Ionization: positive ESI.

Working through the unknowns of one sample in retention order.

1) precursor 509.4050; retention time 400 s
85.1002 187
89.0591 809
133.0854 999
169.1916 123
177.1113 486
221.1381 191
257.2484 245 <C16H33O2+>
301.2778 151
327.2044 739
509.4093 269 <C27H57O8+ (precursor)>
Annotation: Ion C27H57O8+, likely [M+H]+ of C27H56O8; structure open. A better scan would help confirm this. Confidence 0.70.
Ranked candidates for C27H56O8 [M+H]+: 10% CCCCCCCCCCCCCOCCOCCOCCOCCOCCOCCOCCO; 3% CC(C)CCCCCCCCCCOCCOCCOCCOCCOCCOCCOCCO; 87% not listed

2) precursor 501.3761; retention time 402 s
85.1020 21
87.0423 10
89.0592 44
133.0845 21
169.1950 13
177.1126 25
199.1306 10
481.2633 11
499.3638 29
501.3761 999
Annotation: Ion formula probably C26H54NaO7+.

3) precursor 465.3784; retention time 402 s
85.1025 256
89.0598 999
99.1172 292 <C7H15+>
133.0851 891
169.1907 163
177.1131 394
213.2249 227
257.2504 269
283.1763 997 <C12H27O7+>
465.3798 316 <C25H53O7+ (precursor)>
Annotation: Ion C25H53O7+, likely [M+H]+ of C25H52O7; structure open. Class: Organooxygen compounds. A better scan would help confirm this. Confidence 0.86.
Ranked candidates for C25H52O7 [M+H]+: 11% CCCCCCCCCCOCC(C)OCC(C)OCC(C)OCCOCCOCCO (in silico); 89% not listed

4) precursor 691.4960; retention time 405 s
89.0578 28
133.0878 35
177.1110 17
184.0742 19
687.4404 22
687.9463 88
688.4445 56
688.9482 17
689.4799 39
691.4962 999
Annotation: No confident formula. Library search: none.

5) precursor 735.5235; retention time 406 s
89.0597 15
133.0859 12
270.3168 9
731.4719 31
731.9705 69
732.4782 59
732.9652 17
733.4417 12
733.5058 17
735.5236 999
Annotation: Ion formula probably C37H76NaO12+. This ion alone may not settle the call.

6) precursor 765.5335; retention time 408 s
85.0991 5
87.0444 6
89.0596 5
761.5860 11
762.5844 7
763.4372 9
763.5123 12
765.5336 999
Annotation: Ion formula probably C38H78NaO13+. This ion alone may not settle the call.

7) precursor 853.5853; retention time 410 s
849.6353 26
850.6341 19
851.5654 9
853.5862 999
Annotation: Ion formula probably C42H86NaO15+. This ion alone may not settle the call.

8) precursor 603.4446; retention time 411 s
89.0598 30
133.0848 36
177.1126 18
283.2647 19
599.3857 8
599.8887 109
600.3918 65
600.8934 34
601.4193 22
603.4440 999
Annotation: Low-mass fragments fit 89.0598 C4H9O2+. Often a marker: 89.0598 (polyethylene glycol unit); isomers are possible. No confident formula. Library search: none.
